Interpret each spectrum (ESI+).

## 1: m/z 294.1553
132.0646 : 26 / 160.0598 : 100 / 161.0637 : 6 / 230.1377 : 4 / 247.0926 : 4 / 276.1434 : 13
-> Likely formula C12H23NO7 ([M+H]+, ion C12H24NO7+). (p = 0.77). tR 0.4 min.
Peaks:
  132.0646 C5H10NO3+ loss of C7H14O4
  160.0598 C6H10NO4+ loss of C6H14O3
  230.1377 C11H20NO4+ loss of CH2O2 + H2O
  276.1434 C12H22NO6+ loss of H2O

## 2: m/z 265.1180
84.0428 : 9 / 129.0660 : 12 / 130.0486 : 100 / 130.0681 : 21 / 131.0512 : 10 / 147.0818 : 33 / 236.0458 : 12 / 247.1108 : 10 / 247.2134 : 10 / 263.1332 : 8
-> [M+H]+ of C13H16N2O4; best candidate, uncertain: Phenylacetylglutamine, NC(=O)CCC(NC(=O)Cc1ccccc1)C(=O)O. Likely class: Carboxylic acids and derivatives. (p = 0.56). tR 2.2 min.
Ranked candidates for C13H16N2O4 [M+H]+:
  56% Phenylacetylglutamine, NC(=O)CCC(NC(=O)Cc1ccccc1)C(=O)O
  44% other
Peaks:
  84.0428 C4H6NO+ loss of C9H11NO3
  129.0660 C5H9N2O2+ loss of C8H8O2
  130.0486 C5H8NO3+ loss of C8H9NO

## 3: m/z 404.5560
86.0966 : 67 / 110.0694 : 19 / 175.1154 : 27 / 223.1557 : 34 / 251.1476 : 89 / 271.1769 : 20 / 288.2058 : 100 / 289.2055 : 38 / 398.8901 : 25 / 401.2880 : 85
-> By mass alone: 86.0966 C5H12N+. tR 2.6 min.

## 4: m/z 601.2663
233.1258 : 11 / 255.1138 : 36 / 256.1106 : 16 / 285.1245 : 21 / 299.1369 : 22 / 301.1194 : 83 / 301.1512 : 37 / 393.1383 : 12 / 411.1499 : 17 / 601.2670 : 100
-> Likely formula C33H36N4O7 ([M+H]+, ion C33H37N4O7+). A better scan would help confirm this. (p = 0.86). tR 2.9 min.
Peaks:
  299.1369 C17H19N2O3+
  393.1383 C17H21N4O7+
  411.1499 C22H23N2O6+ loss of C11H14N2O
  601.2670 precursor

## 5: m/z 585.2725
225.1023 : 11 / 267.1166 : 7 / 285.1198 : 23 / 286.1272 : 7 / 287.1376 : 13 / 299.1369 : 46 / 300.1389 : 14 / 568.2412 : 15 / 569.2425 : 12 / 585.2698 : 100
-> Ion formula probably C33H37N4O6+. (p = 0.66). tR 2.9 min.
Peaks:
  225.1023 C14H13N2O+
  267.1166 C21H15+
  286.1272 C13H20NO6+
  287.1376 C16H19N2O3+
  299.1369 C17H19N2O3+
  568.2412 C33H34N3O6+ loss of NH3
  569.2425 C32H33N4O6+ loss of CH4

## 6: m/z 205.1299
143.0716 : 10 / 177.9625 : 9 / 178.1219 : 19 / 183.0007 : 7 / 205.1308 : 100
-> The ion is C10H18N2NaO+. A better scan would help confirm this. tR 3.0 min.

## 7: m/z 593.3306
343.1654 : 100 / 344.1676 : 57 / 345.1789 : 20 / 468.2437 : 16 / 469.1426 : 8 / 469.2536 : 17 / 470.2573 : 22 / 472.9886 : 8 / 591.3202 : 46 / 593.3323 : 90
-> Likely formula C33H44N4O6 ([M+H]+, ion C33H45N4O6+). Likely class: Tetrapyrroles and derivatives. (p = 0.83). tR 3.0 min.
Ranked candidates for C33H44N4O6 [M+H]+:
  12% CCC1=C(C)C(=O)NC1CC1=NC(=Cc2[nH]c(CC3NC(=O)C(CC)C3C)c(C)c2CCC(=O)O)C(CCC(=O)O)=C1C (in silico)
  4% CCC=C(C)C(Cc1[nH]c(C=C2N=C(CC3NC(=O)C(C)=C3CC)C(C)=C2CCC(=O)O)c(CCC(=O)O)c1C)NC=O
  84% other
Peaks:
  468.2437 C26H34N3O5+ loss of C7H11NO
  469.2536 C28H37O6+ loss of C5H8N4
  593.3323 precursor

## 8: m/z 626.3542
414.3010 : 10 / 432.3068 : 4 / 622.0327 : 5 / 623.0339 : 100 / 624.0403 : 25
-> Likely formula C32H51NO11 ([M+H]+, ion C32H52NO11+). Much of the strong signal is not assigned to this ion. tR 3.2 min.

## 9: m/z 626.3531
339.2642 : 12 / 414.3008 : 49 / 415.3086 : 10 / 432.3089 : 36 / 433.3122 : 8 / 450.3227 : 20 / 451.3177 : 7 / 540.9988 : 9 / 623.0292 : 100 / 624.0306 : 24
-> Ion formula probably C32H52NO11+. (p = 0.70). tR 3.4 min.
Ranked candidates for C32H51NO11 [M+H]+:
  18% Glycochenodeoxycholic acid 3-glucuronide, CC(CCC(=O)NCC(=O)O)C1CCC2C3C(O)CC4CC(OC5OC(C(=O)O)C(O)C(O)C5O)CCC4(C)C3CCC12C
  82% other
Peaks:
  339.2642 C24H35O+
  414.3008 C26H40NO3+
  432.3089 C26H42NO4+ loss of C6H10O7
  450.3227 C26H44NO5+ loss of C6H8O6
  451.3177 C30H43O3+ loss of C2H9NO8

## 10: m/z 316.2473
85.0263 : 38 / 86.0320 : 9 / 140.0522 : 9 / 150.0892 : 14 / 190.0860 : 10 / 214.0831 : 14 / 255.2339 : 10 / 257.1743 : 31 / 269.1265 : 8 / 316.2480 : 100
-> Ion formula probably C17H34NO4+. tR 3.5 min.

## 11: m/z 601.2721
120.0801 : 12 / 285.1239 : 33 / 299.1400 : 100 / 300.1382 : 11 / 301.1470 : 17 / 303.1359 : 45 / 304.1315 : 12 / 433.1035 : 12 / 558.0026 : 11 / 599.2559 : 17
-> Ion formula probably C33H37N4O7+. A better scan would help confirm this. (p = 0.72). tR 3.6 min.
Peaks:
  120.0801 C8H10N+
  300.1382 C21H18NO+
  301.1470 C12H21N4O5+
  303.1359 C21H19O2+
  304.1315 C20H18NO2+
  433.1035 C23H17N2O7+ loss of C10H20N2

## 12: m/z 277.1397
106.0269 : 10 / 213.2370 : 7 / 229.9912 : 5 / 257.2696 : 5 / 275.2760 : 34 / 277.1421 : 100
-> Ion formula probably C14H22NaO4+. This ion alone may not settle the call. tR 3.7 min.

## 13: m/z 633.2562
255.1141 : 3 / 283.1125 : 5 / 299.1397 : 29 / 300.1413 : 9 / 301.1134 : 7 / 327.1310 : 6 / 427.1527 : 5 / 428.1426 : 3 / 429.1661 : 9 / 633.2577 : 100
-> Ion formula probably C33H37N4O9+. The call may need more than this one scan. (p = 0.56). tR 3.7 min.
Peaks:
  301.1134 C11H17N4O6+
  428.1426 C21H22N3O7+
  633.2577 precursor

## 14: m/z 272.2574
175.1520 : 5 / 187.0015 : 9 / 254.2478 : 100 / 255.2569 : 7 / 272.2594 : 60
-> Likely formula C16H33NO2 ([M+H]+, ion C16H34NO2+). (p = 0.71). tR 3.7 min.
Ranked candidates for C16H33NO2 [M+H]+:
  34% 3-dehydrohexadecasphinganine, CCCCCCCCCCCCCC(=O)C(N)CO
  6% 2-hydroxy-N-methylpentadecanamide, CCCCCCCCCCCCCC(O)C(=O)NC
  60% other
Peaks:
  254.2478 C16H32NO+ loss of H2O
  272.2594 precursor

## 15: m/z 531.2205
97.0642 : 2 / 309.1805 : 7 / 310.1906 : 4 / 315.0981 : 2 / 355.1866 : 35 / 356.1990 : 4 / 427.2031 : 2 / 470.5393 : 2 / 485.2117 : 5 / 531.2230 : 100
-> Likely formula C26H36O10 ([M+Na]+, ion C26H36NaO10+). (p = 0.85). tR 3.8 min.
Peaks:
  97.0642 C6H9O+
  355.1866 C20H28NaO4+ loss of C6H8O6
  427.2031 C23H32NaO6+ loss of C3H4O4
  485.2117 C25H34NaO8+ loss of CH2O2
  531.2230 precursor

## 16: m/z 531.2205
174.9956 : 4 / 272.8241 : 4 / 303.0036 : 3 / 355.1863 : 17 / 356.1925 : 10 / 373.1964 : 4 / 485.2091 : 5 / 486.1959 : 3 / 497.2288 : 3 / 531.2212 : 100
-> Ion formula probably C26H36NaO10+. tR 3.8 min.

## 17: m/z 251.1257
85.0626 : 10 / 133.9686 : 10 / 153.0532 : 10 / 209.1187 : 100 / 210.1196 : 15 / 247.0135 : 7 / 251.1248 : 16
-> The ion is C14H19O4+. A better scan would help confirm this. tR 3.9 min.

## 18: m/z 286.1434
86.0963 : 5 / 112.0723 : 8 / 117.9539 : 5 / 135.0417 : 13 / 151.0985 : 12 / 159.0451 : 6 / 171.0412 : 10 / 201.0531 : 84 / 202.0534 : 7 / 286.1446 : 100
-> [M+H]+ of C17H19NO3; best candidate, uncertain: Piperine, O=C(C=CC=Cc1ccc2c(c1)OCO2)N1CCCCC1. A better scan would help confirm this. (p = 0.54). tR 3.9 min.
Ranked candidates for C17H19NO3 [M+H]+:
  54% Piperine, O=C(C=CC=Cc1ccc2c(c1)OCO2)N1CCCCC1
  46% other
Peaks:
  86.0963 C5H12N+
  201.0531 C12H9O3+ loss of C5H11N
  286.1446 precursor

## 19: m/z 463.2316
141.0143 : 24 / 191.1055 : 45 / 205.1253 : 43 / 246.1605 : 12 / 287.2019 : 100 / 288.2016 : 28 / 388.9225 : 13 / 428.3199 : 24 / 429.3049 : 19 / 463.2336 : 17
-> Ion formula probably C25H35O8+. A better scan would help confirm this. Much of the strong signal is not assigned to this ion. tR 4.0 min.

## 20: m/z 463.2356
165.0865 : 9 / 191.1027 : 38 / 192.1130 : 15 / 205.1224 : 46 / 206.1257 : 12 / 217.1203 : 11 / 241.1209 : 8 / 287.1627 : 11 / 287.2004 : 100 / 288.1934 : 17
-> The ion is C25H35O8+. A better scan would help confirm this. (p = 0.91). tR 4.1 min.
Peaks:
  205.1224 C13H17O2+
  217.1203 C14H17O2+
  241.1209 C16H17O2+
  287.1627 C18H23O3+ loss of C7H12O5
  287.2004 C19H27O2+ loss of C6H8O6

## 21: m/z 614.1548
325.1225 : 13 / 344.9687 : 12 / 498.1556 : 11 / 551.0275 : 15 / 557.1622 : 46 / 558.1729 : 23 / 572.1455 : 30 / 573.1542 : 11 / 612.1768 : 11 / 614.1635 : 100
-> Neutral losses: C2H2O to 572.1455. tR 4.1 min.

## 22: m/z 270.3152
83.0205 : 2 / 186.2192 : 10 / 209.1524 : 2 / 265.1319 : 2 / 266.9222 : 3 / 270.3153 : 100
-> The ion is C18H40N+. tR 4.2 min.

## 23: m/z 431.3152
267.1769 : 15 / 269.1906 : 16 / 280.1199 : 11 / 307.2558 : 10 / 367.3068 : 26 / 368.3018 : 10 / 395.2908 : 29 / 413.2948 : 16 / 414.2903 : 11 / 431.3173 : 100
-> The ion is C27H43O4+. A better scan would help confirm this. tR 4.4 min.

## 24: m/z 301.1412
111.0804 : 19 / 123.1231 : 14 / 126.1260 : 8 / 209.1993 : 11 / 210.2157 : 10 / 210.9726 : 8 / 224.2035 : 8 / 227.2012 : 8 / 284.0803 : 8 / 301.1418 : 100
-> Ion formula probably C16H22NaO4+. A better scan would help confirm this. tR 4.7 min.

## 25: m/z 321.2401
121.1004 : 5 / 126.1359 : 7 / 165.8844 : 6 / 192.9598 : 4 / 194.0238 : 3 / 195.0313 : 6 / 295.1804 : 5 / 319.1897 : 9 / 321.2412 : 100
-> Ion formula probably C20H33O3+. A better scan would help confirm this. tR 4.8 min.

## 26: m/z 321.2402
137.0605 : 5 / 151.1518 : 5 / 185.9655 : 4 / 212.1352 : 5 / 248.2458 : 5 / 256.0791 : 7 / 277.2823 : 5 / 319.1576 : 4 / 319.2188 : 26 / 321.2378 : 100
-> Ion formula probably C20H33O3+. A better scan would help confirm this. tR 4.8 min.

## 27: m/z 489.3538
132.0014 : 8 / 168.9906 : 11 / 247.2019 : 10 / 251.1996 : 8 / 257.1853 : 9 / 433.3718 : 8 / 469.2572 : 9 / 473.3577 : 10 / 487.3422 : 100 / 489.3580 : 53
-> Ion formula probably C30H49O5+. A better scan would help confirm this. tR 4.9 min.

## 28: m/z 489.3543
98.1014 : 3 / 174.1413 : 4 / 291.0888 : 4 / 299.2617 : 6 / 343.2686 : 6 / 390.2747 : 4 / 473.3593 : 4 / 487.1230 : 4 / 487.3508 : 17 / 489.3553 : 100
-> Ion formula probably C30H49O5+. A better scan would help confirm this. tR 5.1 min.

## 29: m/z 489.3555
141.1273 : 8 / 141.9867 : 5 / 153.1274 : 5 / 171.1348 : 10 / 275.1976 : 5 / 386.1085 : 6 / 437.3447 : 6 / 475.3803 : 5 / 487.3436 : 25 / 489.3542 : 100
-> Ion formula probably C28H50NaO5+. This ion alone may not settle the call. tR 5.1 min.

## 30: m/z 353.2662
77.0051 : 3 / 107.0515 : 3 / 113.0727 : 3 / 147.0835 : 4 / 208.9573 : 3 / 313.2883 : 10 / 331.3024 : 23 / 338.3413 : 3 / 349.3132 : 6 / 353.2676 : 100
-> The ion is C19H38NaO4+. This ion alone may not settle the call. tR 5.2 min.

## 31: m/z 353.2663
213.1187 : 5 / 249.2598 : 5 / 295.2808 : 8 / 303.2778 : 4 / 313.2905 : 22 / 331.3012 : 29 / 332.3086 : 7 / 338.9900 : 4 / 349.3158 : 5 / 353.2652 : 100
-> The ion is C19H38NaO4+. This ion alone may not settle the call. tR 5.2 min.

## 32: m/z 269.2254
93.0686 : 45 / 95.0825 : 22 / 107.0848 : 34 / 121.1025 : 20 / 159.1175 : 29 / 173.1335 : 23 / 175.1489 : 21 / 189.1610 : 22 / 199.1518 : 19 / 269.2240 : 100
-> Ion formula probably C20H29+. (p = 0.84). tR 5.2 min.
Peaks:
  93.0686 C7H9+ loss of C13H20
  107.0848 C8H11+ loss of C12H18
  159.1175 C12H15+ loss of C8H14
  173.1335 C13H17+ loss of C7H12
  175.1489 C13H19+ loss of C7H10
  189.1610 C14H21+ loss of C6H8
  269.2240 precursor

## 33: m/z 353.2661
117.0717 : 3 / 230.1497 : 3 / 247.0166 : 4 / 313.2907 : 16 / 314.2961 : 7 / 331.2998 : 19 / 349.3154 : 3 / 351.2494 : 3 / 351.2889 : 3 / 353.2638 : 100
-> The ion is C19H38NaO4+. This ion alone may not settle the call. tR 5.3 min.

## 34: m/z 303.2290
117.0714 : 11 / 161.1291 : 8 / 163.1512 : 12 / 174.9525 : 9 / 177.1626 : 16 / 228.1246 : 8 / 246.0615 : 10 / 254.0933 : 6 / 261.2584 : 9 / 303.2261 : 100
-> The ion is C18H32NaO2+. This ion alone may not settle the call. tR 5.3 min.

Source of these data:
Sample origin: Homo sapiens
Instrument: maXis
Title: DrugMetabolism
Keywords: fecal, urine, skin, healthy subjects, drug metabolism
